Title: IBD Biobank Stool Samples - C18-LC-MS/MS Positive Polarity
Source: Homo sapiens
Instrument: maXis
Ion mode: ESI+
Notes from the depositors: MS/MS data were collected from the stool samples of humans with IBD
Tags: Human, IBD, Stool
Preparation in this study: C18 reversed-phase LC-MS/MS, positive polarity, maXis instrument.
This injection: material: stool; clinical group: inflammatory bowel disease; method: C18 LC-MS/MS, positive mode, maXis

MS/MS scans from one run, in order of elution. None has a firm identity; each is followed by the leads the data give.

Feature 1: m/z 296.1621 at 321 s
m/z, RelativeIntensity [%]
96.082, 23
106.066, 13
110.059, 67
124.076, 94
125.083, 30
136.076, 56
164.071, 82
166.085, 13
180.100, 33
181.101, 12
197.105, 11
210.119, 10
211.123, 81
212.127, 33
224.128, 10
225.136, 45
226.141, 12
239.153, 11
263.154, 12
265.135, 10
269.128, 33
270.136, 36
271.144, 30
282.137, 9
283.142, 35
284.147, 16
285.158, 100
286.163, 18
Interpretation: Low-mass fragments fit 136.076 C8H10NO+, 124.076 C7H10NO+, 106.066 C7H8N+.

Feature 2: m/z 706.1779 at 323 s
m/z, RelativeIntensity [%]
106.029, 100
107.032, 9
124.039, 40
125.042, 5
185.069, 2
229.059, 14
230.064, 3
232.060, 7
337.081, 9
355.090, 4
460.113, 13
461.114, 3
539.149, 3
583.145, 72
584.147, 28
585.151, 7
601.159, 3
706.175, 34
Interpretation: Tentative composition C36H28N5O11+.
Fragment ions: 106.029 C6H4NO+; 124.039 C6H6NO2+; 229.059 C12H9N2O3+; 337.081 C18H13N2O5+; 460.113 C24H18N3O7+; 706.175 C36H28N5O11+ precursor

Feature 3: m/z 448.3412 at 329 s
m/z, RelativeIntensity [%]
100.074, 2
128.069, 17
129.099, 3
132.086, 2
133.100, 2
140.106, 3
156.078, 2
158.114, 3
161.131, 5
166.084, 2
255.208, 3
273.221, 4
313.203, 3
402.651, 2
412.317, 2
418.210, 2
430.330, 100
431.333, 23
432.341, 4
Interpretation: Neutral losses: H2O to 430.330. Ranked ion formulas (unconfirmed): C27H46NO4+ (score 0.96, explains 46%). If right, neutral C27H45NO4, [M+H]+. Assuming C27H46NO4+: fragments: 430.330 C27H44NO3+, 161.131 C12H17+, 128.069 C6H10NO2+.

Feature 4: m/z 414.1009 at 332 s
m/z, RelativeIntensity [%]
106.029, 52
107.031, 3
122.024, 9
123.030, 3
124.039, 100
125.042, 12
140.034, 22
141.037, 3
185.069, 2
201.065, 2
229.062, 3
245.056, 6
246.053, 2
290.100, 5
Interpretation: Low-mass fragments fit 140.034 C6H6NO3+, 124.039 C6H6NO2+.

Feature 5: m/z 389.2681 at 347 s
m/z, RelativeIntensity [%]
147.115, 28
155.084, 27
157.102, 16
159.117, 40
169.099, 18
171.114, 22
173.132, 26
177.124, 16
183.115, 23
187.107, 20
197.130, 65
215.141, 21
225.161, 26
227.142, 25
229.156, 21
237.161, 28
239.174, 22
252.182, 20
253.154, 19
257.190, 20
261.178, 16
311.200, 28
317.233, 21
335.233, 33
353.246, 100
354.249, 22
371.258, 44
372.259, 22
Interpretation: The ion is C24H37O4+.

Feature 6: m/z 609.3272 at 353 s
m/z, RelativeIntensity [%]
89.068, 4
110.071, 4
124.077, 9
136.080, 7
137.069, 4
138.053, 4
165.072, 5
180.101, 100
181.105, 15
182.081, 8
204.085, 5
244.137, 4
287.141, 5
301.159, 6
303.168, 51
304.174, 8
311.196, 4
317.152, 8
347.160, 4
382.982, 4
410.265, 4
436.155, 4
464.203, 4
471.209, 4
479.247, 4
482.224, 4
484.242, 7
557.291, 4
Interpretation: Likely formula C33H44N4O7 ([M+H]+, ion C33H45N4O7+). Likely class: Tetrapyrroles and derivatives.
Structure candidates for C33H44N4O7 [M+H]+, most likely first: 0.30 CCC1=C(C)C(Cc2[nH]c(Cc3[nH]c(CC4NC(=O)C(C)=C4CCO)c(C)c3CCC(=O)O)c(CCC(=O)O)c2C)NC1=O; 0.04 CC=C1C(=O)NC(Cc2[nH]c(Cc3[nH]c(=CC4NC(=O)C(C)C4CC)c(=CO)c3CCC(=O)O)c(CCC(=O)O)c2C)C1C; 0.04 CCC1C(=O)NC(Cc2[nH]c(Cc3[nH]c(C=C4NC(=O)C(C)C4CC)c(C)c3CCC(=O)O)c(CCC(=O)O)c2C)C1=CO; 0.62 not listed
Fragment ions: 110.071 C5H8N3+; 180.101 C10H14NO2+; 182.081 C9H12NO3+; 287.141 C21H19O+; 301.159 C22H21O+; 303.168 C17H23N2O3+; 317.152 C22H21O2+; 347.160 C18H23N2O5+; 464.203 C27H30NO6+; 484.242 C26H34N3O6+

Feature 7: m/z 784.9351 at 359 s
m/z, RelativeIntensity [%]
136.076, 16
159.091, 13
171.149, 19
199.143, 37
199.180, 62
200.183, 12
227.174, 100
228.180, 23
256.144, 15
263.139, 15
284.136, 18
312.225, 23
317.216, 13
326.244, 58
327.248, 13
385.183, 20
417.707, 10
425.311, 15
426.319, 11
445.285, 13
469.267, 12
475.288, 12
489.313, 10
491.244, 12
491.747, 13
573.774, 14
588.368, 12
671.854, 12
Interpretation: Low-mass fragments fit 171.149 C9H19N2O+, 159.091 C10H11N2+.

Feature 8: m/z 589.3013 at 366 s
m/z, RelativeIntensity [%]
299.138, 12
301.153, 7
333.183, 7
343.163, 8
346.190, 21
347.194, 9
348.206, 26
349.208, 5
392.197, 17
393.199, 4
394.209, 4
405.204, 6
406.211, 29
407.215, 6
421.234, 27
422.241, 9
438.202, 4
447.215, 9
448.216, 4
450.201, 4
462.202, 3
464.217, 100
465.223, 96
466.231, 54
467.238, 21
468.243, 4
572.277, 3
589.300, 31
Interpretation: Likely formula C33H40N4O6 ([M+H]+, ion C33H41N4O6+). Likely class: Tetrapyrroles and derivatives.
Structure candidates for C33H40N4O6 [M+H]+, most likely first: 0.13 CC=C1C(=CC2=NC(=Cc3[nH]c(CC4NC(=O)C(CC)=C4C)c(C)c3CCC(=O)O)C(CCC(=O)O)=C2C)NC(=O)C1C (in silico); 0.87 not listed
Fragment ions: 299.138 C17H19N2O3+; 301.153 C17H21N2O3+; 333.183 C23H25O2+; 343.163 C19H23N2O4+; 346.190 C22H24N3O+; 348.206 C22H26N3O+; 392.197 C23H26N3O3+; 405.204 C26H29O4+; 406.211 C24H28N3O3+; 422.241 C25H32N3O3+; 447.215 C28H31O5+; 450.201 C25H28N3O5+; 464.217 C26H30N3O5+; 465.223 C28H33O6+; 466.231 C26H32N3O5+; 467.238 C26H33N3O5+•; 589.300 C33H41N4O6+ precursor

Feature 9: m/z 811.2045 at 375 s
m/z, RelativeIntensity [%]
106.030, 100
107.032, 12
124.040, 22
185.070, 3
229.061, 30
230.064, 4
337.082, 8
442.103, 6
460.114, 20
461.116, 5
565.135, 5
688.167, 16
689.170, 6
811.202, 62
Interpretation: The ion is C42H31N6O12+.

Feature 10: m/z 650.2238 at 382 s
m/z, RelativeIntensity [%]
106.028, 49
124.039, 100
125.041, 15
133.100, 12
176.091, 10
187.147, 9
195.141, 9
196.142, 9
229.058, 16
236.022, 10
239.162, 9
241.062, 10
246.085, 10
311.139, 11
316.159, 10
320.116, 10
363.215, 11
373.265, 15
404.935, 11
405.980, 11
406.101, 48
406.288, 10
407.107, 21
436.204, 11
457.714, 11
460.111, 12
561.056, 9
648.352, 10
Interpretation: Low-mass fragments fit 133.100 C10H13+, 124.039 C6H6NO2+.

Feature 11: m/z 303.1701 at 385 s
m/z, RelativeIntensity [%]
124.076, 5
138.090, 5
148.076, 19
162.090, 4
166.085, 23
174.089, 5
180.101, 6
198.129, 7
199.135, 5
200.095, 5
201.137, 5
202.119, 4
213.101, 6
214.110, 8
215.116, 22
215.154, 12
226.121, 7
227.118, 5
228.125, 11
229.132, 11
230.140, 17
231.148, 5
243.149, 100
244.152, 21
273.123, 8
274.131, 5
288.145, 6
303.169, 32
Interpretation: [M+H]+ of C17H22N2O3; a weak lead is CCC1=C(C)C(=O)NC1=Cc1[nH]c(C)c(CCC(=O)O)c1C or something close to it. Likely class: Tetrapyrroles and derivatives.
Structure candidates for C17H22N2O3 [M+H]+, most likely first: 0.10 CCC1=C(C)C(=O)NC1=Cc1[nH]c(C)c(CCC(=O)O)c1C; 0.04 CCC1=C(CC)C(=Cc2[nH]cc(CCC(=O)O)c2C)NC1=O; 0.03 CCC1=C(C)C(=O)NC1=Cc1cc(C)c(CCCC(=O)O)[nH]1; 0.83 not listed
Fragment ions: 138.090 C8H12NO+; 148.076 C9H10NO+; 162.090 C10H12NO+; 166.085 C9H12NO2+; 180.101 C10H14NO2+; 201.137 C13H17N2+; 213.101 C13H13N2O+ (loss of C4H10O2); 215.116 C13H15N2O+ (loss of C4H8O2); 215.154 C14H19N2+ (loss of C3H4O3); 226.121 C15H16NO+ (loss of C2H7NO2); 227.118 C14H15N2O+ (loss of C3H8O2); 228.125 C14H16N2O+•; 229.132 C14H17N2O+ (loss of C3H6O2); 230.140 C14H18N2O+•; 231.148 C14H19N2O+ (loss of C3H4O2); 243.149 C15H19N2O+ (loss of C2H4O2); 273.123 C15H17N2O3+ (loss of C2H6); 303.169 C17H23N2O3+ precursor

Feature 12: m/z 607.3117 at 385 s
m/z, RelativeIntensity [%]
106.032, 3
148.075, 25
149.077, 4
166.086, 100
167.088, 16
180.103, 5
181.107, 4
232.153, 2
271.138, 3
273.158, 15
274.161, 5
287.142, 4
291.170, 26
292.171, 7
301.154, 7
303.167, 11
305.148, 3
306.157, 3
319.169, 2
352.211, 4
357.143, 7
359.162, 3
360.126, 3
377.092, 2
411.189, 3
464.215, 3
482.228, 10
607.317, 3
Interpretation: Likely formula C33H42N4O7 ([M+H]+, ion C33H43N4O7+).
Fragment ions: 148.075 C9H10NO+; 166.086 C9H12NO2+; 273.158 C16H21N2O2+; 291.170 C16H23N2O3+; 301.154 C17H21N2O3+; 357.143 C19H21N2O5+; 607.317 C33H43N4O7+ precursor

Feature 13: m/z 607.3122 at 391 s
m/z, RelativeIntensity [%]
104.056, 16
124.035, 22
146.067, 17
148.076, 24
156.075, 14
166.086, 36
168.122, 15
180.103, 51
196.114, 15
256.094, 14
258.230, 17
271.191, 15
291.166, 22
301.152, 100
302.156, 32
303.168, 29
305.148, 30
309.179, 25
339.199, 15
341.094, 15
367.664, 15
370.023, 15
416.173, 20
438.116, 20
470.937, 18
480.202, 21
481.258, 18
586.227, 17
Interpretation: Tentative composition C33H43N4O7+.
Fragment ions: 148.076 C9H10NO+; 156.075 C6H10N3O2+; 166.086 C9H12NO2+; 291.166 C11H23N4O5+; 301.152 C17H21N2O3+; 303.168 C17H23N2O3+; 305.148 C16H21N2O4+; 309.179 C16H25N2O4+; 416.173 C25H24N2O4+•; 438.116 C21H18N4O7+•; 480.202 C27H30NO7+

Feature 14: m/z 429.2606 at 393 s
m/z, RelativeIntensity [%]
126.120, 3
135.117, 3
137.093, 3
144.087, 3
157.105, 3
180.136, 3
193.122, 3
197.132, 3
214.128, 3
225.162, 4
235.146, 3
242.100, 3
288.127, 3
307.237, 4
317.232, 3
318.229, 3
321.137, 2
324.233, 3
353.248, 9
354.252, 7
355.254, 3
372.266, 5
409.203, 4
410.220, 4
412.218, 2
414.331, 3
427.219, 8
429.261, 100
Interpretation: Tentative composition C24H38NaO5+.

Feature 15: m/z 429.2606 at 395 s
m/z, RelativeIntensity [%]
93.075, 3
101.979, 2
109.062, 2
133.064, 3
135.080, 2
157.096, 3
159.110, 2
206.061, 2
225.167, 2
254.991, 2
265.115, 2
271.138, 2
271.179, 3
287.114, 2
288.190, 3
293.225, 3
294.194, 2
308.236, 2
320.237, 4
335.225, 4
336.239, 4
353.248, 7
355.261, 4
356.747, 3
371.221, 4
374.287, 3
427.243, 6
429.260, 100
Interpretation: Tentative composition C24H38NaO5+.

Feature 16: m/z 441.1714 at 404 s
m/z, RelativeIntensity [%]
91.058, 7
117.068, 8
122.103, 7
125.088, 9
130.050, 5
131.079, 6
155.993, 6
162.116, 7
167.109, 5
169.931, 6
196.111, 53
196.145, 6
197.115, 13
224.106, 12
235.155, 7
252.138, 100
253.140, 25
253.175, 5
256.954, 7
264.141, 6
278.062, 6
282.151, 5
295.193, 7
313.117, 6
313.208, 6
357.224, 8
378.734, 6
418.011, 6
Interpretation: Low-mass fragments fit 130.050 C5H8NO3+.

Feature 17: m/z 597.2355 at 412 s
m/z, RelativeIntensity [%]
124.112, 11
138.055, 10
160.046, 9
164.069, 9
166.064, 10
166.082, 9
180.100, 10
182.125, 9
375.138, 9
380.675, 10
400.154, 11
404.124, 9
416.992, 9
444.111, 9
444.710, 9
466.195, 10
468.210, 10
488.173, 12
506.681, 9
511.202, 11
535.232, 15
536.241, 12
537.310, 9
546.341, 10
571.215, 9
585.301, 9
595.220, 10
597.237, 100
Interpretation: The ion is C33H35FN2NaO6+. Likely class: Pyrroles. This ion alone may not settle the call.
Fragment ions: 124.112 C8H14N+; 164.069 C9H10NO2+; 180.100 C8H15NNaO2+; 444.111 C25H17FN2O5+•; 511.202 C31H28FN2O4+ (loss of C2H7NaO2); 597.237 C33H35FN2NaO6+ precursor

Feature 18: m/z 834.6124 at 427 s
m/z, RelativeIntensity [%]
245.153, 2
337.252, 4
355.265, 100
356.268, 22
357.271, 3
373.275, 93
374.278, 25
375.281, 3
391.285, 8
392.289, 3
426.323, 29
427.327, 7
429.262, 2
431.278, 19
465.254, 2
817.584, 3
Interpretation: The ion is C48H84NO10+.

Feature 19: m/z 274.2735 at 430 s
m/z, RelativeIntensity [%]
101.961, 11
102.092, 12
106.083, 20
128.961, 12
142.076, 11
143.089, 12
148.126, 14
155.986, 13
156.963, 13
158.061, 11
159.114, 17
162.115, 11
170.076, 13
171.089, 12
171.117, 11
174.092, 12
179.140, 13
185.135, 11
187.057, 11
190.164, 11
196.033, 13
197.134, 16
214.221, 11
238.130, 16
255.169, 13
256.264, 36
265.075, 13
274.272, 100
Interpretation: Tentative composition C16H36NO2+. Much of the strong signal is not assigned to this ion.
